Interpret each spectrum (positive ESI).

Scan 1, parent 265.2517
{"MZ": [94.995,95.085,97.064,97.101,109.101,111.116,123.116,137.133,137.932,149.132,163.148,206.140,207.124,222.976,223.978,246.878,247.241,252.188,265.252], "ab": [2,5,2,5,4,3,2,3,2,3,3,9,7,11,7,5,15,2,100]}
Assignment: A weak lead: FA 18:1, C18H34O2, [M+H-H2O]+. Elutes at 144 s.
Assigned peaks: 95.085: C7H11+ (C11H22O lost) | 97.064: C6H9O+ (C12H24 lost) | 97.101: C7H13+ (C11H20O lost) | 109.101: C8H13+ (C10H20O lost) | 111.116: C8H15+ (C10H18O lost) | 123.116: C9H15+ (C9H18O lost) | 137.133: C10H17+ (C8H16O lost) | 149.132: C11H17+ (C7H16O lost) | 163.148: C12H19+ (C6H14O lost) | 247.241: C18H31+ (H2O lost) | 265.252: C18H33O+ precursor

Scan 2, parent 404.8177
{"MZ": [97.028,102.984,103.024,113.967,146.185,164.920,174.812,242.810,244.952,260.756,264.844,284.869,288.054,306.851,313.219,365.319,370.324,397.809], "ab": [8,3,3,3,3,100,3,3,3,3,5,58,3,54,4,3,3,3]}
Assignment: Reads as inorganic or metal-containing ion. Elutes at 156 s.

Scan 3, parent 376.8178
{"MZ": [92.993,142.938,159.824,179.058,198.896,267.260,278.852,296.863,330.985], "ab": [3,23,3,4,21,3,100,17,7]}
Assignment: Reads as inorganic or metal-containing ion. Elutes at 157 s.

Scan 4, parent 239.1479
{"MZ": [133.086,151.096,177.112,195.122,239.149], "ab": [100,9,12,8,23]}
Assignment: Tentatively pentaethylene glycol, OCCOCCOCCOCCOCCO (C10H22O6, [M+H]+). Likely class: Organooxygen compounds. Elutes at 170 s.
Assigned peaks: 133.086: C6H13O3+ (C4H10O3 lost) | 151.096: C6H15O4+ (C4H8O2 lost) | 177.112: C8H17O4+ (C2H6O2 lost) | 195.122: C8H19O5+ (C2H4O lost) | 239.149: C10H23O6+ precursor
Candidates for C10H22O6 [M+H]+, with the chance of each: 68% pentaethylene glycol, OCCOCCOCCOCCOCCO | 32% other

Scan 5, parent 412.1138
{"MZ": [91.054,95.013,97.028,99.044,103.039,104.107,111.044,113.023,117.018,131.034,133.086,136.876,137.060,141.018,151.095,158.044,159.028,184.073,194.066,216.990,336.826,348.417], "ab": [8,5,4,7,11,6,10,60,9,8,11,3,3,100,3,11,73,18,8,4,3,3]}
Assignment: Fragments with one fitting formula: 133.086 C6H13O3+, 113.023 C5H5O3+, 111.044 C6H7O2+, 104.107 C5H14NO+, 103.039 C4H7O3+, 95.013 C5H3O2+, 91.054 C7H7+. Ranked ion formulas (unconfirmed): C19H23ClNO7+ 0.32; C18H23NO8P+ 0.15. Elutes at 173 s.

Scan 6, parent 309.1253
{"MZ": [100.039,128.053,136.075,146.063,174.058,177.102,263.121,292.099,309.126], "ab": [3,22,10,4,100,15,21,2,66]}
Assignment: [M+H]+ of C15H20N2O3S, probably benzylpenilloic acid, CC1(C)SC(CNC(=O)Cc2ccccc2)NC1C(=O)O. Likely class: Carboxylic acids and derivatives. Elutes at 174 s.
Assigned peaks: 128.053: C6H10NS+ (C9H11NO3 lost) | 136.075: C8H10NO+ (*NC(=O)Cc1ccccc1) | 146.063: C6H12NOS+ (C9H9NO2 lost) | 174.058: C7H12NO2S+ (*CC1NC(C(=O)O)C(C)(C)S1) | 177.102: C10H13N2O+ (C5H8O2S lost) | 263.121: C14H19N2OS+ (CH2O2 lost) | 309.126: C15H21N2O3S+ precursor
Candidates for C15H20N2O3S [M+H]+, with the chance of each: 76% benzylpenilloic acid, CC1(C)SC(CNC(=O)Cc2ccccc2)NC1C(=O)O | 24% other

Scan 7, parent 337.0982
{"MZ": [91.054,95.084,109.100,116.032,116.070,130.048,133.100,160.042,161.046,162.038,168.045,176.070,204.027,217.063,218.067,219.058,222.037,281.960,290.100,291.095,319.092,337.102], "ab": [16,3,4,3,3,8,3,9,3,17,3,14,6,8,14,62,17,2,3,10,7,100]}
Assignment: Losses from the precursor: CH2O2 to 291.095. Fragments with one fitting formula: 109.100 C8H13+, 91.054 C7H7+. Commonly read as 91.054 (benzyl or tropylium), though other structures fit. Elutes at 175 s.

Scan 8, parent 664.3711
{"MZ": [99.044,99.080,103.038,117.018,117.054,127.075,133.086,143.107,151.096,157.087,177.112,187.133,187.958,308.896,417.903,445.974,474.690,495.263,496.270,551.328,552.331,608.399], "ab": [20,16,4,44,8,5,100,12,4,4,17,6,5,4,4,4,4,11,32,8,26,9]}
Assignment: Fragments with one fitting formula: 143.107 C8H15O2+, 133.086 C6H13O3+, 117.054 C5H9O3+. Commonly read as 133.086 (polyethylene glycol unit), though other structures fit. Elutes at 176 s.

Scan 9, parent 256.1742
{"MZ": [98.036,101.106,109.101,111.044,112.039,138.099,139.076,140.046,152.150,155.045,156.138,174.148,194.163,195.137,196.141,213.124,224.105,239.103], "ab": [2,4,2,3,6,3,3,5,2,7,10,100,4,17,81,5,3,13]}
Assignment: Ion formula probably C10H26NO6+. This ion alone may not settle the call. Elutes at 187 s.

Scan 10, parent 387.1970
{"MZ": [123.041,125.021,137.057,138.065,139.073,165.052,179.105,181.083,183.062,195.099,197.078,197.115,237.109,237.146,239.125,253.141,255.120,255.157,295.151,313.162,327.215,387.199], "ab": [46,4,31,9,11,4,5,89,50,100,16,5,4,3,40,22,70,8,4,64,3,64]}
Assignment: C17H32NaO8+; most likely C17H32O8 as [M+Na]+. No structure assigned. Elutes at 197 s.
Assigned peaks: 123.041: C5H8NaO2+ | 125.021: C4H6NaO3+ | 137.057: C6H10NaO2+ | 139.073: C6H12NaO2+ | 179.105: C9H16NaO2+ | 181.083: C8H14NaO3+ | 183.062: C7H12NaO4+ | 195.099: C9H16NaO3+ (C8H16O5 lost) | 197.078: C8H14NaO4+ (C9H18O4 lost) | 197.115: C9H18NaO3+ (C8H14O5 lost) | 237.109: C11H18NaO4+ (C6H14O4 lost) | 239.125: C11H20NaO4+ (C6H12O4 lost) | 253.141: C12H22NaO4+ (C5H10O4 lost) | 255.120: C11H20NaO5+ (C6H12O3 lost) | 255.157: C12H24NaO4+ (C5H8O4 lost) | 313.162: C14H26NaO6+ (C3H6O2 lost) | 387.199: C17H32NaO8+ precursor

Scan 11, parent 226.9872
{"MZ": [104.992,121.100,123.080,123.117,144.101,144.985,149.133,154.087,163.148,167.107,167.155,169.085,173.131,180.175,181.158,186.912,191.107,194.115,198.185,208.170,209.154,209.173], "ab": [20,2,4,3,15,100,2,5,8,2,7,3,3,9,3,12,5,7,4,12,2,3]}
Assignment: Probably not a sample metabolite as such: salt cluster ion, C4H7O5Na4+. Elutes at 199 s.

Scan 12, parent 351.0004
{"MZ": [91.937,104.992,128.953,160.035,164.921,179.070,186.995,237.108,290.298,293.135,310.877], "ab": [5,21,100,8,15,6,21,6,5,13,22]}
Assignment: Probably not a sample metabolite as such: salt cluster ion, C8H12O8Na5+. Elutes at 201 s.

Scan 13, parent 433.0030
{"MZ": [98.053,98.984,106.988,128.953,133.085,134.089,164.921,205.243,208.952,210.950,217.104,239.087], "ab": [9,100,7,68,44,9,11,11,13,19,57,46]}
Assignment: Probably not a sample metabolite as such: salt cluster ion, C10H15O10Na6+. A better scan would help confirm this. Elutes at 201 s.

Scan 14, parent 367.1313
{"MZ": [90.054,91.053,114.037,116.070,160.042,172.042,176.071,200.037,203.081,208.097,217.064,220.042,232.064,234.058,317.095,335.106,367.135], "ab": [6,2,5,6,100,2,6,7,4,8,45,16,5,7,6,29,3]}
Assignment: [M+H]+ of C17H22N2O5S, probably COC(=O)C(NC(=O)Cc1ccccc1)C1NC(C(=O)O)C(C)(C)S1. Likely class: Carboxylic acids and derivatives. Elutes at 216 s.
Assigned peaks: 90.054: C3H8NO2+ | 114.037: C5H8NS+ | 116.070: C5H10NO2+ | 160.042: C6H10NO2S+ (*C1NC(C(=O)O)C(C)(C)S1) | 176.071: C10H10NO2+ (C7H13NO3S lost) | 200.037: C8H10NO3S+ (C9H13NO2 lost) | 208.097: C11H14NO3+ (*C(NC(=O)Cc1ccccc1)C(=O)OC) | 220.042: C11H10NO2S+ (C6H13NO3 lost) | 232.064: C9H14NO4S+ (*C(C(=O)OC)C1NC(C(=O)O)C(C)(C)S1) | 234.058: C12H12NO2S+ (C5H11NO3 lost) | 317.095: C16H17N2O3S+ (CH6O2 lost) | 335.106: C16H19N2O4S+ (CH4O lost) | 367.135: C17H23N2O5S+ precursor
Candidates for C17H22N2O5S [M+H]+, with the chance of each: 72% COC(=O)C(NC(=O)Cc1ccccc1)C1NC(C(=O)O)C(C)(C)S1 | 28% other

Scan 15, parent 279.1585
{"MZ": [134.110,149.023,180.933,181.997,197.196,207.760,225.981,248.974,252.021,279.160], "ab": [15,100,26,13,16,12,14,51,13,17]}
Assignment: Ion formula probably C16H23O4+. Elutes at 218 s.

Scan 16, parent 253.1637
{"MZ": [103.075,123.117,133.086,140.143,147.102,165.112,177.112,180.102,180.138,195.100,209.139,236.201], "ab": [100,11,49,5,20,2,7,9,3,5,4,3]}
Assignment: Tentatively 2,5,8,11,14-Pentaoxahexadecan-16-ol, COCCOCCOCCOCCOCCO (C11H24O6, [M+H]+). Likely class: Organooxygen compounds. Elutes at 229 s.
Assigned peaks: 103.075: C5H11O2+ (C6H14O4 lost) | 123.117: C9H15+ (C2H10O6 lost) | 133.086: C6H13O3+ (C5H12O3 lost) | 147.102: C7H15O3+ (C4H10O3 lost) | 177.112: C8H17O4+ (C3H8O2 lost) | 209.139: C9H21O5+ (C2H4O lost)
Candidates for C11H24O6 [M+H]+, with the chance of each: 61% 2,5,8,11,14-Pentaoxahexadecan-16-ol, COCCOCCOCCOCCOCCO | 39% other

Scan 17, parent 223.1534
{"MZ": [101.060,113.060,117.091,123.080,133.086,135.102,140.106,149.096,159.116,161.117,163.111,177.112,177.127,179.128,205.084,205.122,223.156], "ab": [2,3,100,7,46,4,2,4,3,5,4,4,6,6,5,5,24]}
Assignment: Tentatively 3,6,9,12-Tetraoxatetradecan-1-ol, CCOCCOCCOCCOCCO (C10H22O5, [M+H]+). Likely class: Organooxygen compounds. Elutes at 235 s.
Assigned peaks: 117.091: C6H13O2+ (C4H10O3 lost) | 123.080: C8H11O+ (C2H12O4 lost) | 133.086: C6H13O3+ (C4H10O2 lost) | 161.117: C8H17O3+ (C2H6O2 lost) | 177.112: C8H17O4+ (C2H6O lost) | 179.128: C8H19O4+ (C2H4O lost) | 223.156: C10H23O5+ precursor
Candidates for C10H22O5 [M+H]+, with the chance of each: 68% 3,6,9,12-Tetraoxatetradecan-1-ol, CCOCCOCCOCCOCCO | 32% other

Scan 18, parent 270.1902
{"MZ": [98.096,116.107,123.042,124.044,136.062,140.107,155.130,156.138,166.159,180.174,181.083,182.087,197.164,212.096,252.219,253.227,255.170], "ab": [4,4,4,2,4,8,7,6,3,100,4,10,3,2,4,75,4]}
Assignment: Fragments with one fitting formula: 156.138 C9H18NO+, 140.107 C8H14NO+. Elutes at 238 s.

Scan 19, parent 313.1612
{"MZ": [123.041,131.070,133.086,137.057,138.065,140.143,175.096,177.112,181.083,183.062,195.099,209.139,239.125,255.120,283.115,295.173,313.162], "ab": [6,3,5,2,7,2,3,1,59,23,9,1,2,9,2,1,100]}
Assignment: C14H26NaO6+; most likely C14H26O6 as [M+Na]+. No structure assigned. Elutes at 241 s.
Assigned peaks: 123.041: C5H8NaO2+ (C9H18O4 lost) | 131.070: C6H11O3+ (C8H15NaO3 lost) | 133.086: C6H13O3+ (C8H13NaO3 lost) | 175.096: C8H15O4+ (C6H11NaO2 lost) | 181.083: C8H14NaO3+ (C6H12O3 lost) | 183.062: C7H12NaO4+ (C7H14O2 lost) | 195.099: C9H16NaO3+ (C5H10O3 lost) | 255.120: C11H20NaO5+ (C3H6O lost) | 313.162: C14H26NaO6+ precursor

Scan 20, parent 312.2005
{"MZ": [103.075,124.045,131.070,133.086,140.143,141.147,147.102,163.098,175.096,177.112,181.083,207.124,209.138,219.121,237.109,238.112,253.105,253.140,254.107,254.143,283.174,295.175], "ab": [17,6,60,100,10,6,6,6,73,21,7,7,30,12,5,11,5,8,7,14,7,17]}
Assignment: Tentatively COCCOCCOCCOCCOCCC(=O)OC (C13H26O7, [M+NH4]+). Elutes at 247 s.
Assigned peaks: 103.075: C5H11O2+ | 131.070: C6H11O3+ (C7H19NO4 lost) | 133.086: C6H13O3+ (C7H17NO4 lost) | 147.102: C7H15O3+ (C6H15NO4 lost) | 177.112: C8H17O4+ (C5H13NO3 lost) | 209.138: C9H21O5+ (C4H9NO2 lost) | 219.121: C10H19O5+ (C3H11NO2 lost) | 283.174: C12H27O7+ (CH3N lost) | 295.175: C13H27O7+ (NH3 lost)
Candidates for C13H26O7 [M+NH4]+, with the chance of each: 53% COCCOCCOCCOCCOCCC(=O)OC | 5% COCCOCCOCCOCCOCCOCC=O | 42% other

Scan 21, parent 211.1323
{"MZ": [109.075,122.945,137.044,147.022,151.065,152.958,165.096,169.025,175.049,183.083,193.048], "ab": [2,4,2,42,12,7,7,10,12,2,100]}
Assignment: Ion formula C12H19O3+; adduct and structure open. A better scan would help confirm this. Much of the strong signal is not assigned to this ion. Elutes at 249 s.

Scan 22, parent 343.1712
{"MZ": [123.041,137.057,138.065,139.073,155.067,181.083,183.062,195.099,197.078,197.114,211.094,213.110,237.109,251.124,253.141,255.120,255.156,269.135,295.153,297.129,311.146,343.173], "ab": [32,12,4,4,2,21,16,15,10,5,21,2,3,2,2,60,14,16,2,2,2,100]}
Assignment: Ranked ion formulas (unconfirmed): C15H28NaO7+ 0.16. Elutes at 254 s.

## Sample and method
Sample origin: Homo sapiens
Instrument: LTQ Orbitrap Velos
Study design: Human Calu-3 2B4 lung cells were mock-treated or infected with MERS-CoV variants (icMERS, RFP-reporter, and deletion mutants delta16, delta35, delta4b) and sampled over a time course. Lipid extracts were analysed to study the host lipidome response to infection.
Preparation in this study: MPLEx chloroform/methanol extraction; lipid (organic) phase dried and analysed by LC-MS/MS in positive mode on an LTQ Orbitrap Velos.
Sample: time: 0 hours; treatment: MERS-CoV expressing RFP infection; material: Calu-3 2B4 cells; method: lipidomics, positive mode
Study: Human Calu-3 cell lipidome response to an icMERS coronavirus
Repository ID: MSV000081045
